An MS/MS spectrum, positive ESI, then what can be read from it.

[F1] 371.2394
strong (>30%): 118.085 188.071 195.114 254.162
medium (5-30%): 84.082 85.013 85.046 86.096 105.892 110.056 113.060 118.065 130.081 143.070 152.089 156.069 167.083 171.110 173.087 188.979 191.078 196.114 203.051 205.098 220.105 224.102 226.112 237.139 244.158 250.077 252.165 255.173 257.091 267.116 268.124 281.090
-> Small ions: 118.085 C5H12NO2+, 118.065 C8H8N+, 113.060 C6H9O2+, 86.096 C5H12N+. Often a marker: 86.096 (leucine or isoleucine immonium); isomers are possible. No formula scored well. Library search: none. Observed at 1.1 min.

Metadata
Organism or sample type: Pseudomonas aeruginosa
Instrument: maXis
Preparation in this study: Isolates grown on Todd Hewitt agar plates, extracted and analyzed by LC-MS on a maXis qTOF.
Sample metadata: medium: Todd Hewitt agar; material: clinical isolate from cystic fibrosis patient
Project: CF Strains Todd Hewitt Agar
Tags: Cystic fibrosis, bacterial isolates
Repository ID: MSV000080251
